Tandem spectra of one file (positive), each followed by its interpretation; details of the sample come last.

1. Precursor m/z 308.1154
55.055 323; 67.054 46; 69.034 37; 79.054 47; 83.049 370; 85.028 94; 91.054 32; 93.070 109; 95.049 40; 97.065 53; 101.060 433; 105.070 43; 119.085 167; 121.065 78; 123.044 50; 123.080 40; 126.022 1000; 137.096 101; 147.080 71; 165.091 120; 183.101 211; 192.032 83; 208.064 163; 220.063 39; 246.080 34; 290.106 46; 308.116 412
Tentative composition C12H22NO6S+. Estimated probability 0.56. Observed at 5.4 min.
Peak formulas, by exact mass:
  55.055: C4H7+
  67.054: C5H7+
  79.054: C6H7+
  83.049: C5H7O+
  85.028: C4H5O2+
  93.070: C7H9+
  95.049: C6H7O+
  97.065: C6H9O+
  101.060: C5H9O2+
  105.070: C8H9+
  119.085: C9H11+ (loss of C3H11NO6S)
  121.065: C8H9O+ (loss of C4H13NO5S)
  123.044: C7H7O2+ (loss of C5H15NO4S)
  126.022: C2H8NO3S+ (loss of C10H14O3)
  137.096: C9H13O+ (loss of C3H9NO5S)
  147.080: C10H11O+ (loss of C2H11NO5S)
  165.091: C10H13O2+ (loss of C2H9NO4S)
  183.101: C10H15O3+ (loss of C2H7NO3S)
  192.032: C6H10NO4S+ (loss of C6H12O2)
  208.064: C7H14NO4S+ (loss of C5H8O2)
  290.106: C12H20NO5S+ (loss of H2O)
  308.116: precursor

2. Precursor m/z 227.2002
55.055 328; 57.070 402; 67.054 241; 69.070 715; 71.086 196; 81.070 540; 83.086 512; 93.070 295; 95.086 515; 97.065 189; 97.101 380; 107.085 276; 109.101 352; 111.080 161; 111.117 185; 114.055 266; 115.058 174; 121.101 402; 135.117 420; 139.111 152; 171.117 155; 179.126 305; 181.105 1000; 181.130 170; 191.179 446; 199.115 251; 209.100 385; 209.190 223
Ion formula C14H27O2+; adduct and structure open. Estimated probability 1.00. Observed at 5.5 min.
Peak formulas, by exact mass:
  55.055: C4H7+ (loss of C10H20O2)
  57.070: C4H9+ (loss of C10H18O2)
  67.054: C5H7+ (loss of C9H20O2)
  69.070: C5H9+ (loss of C9H18O2)
  71.086: C5H11+ (loss of C9H16O2)
  81.070: C6H9+ (loss of C8H18O2)
  83.086: C6H11+ (loss of C8H16O2)
  93.070: C7H9+ (loss of C7H18O2)
  95.086: C7H11+ (loss of C7H16O2)
  97.065: C6H9O+ (loss of C8H18O)
  97.101: C7H13+ (loss of C7H14O2)
  107.085: C8H11+ (loss of C6H16O2)
  109.101: C8H13+ (loss of C6H14O2)
  111.080: C7H11O+ (loss of C7H16O)
  111.117: C8H15+ (loss of C6H12O2)
  139.111: C9H15O+ (loss of C5H12O)
  191.179: C14H23+ (loss of 2 H2O)
  209.190: C14H25O+ (loss of H2O)

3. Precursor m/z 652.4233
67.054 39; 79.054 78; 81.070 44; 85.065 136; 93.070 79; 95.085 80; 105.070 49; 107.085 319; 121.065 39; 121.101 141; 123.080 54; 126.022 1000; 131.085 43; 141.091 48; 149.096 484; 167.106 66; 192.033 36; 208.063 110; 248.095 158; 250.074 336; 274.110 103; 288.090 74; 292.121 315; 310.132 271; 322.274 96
Candidate ion formulas, none certain: C36H62NO7S+ 0.12. Fragments with one fitting formula: 149.096 C10H13O+, 123.080 C8H11O+, 107.085 C8H11+, 95.085 C7H11+, 93.070 C7H9+, 85.065 C5H9O+, 79.054 C6H7+. Observed at 5.5 min.

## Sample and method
Source given for the study: environmental samples
Acquired on: Q Exactive
This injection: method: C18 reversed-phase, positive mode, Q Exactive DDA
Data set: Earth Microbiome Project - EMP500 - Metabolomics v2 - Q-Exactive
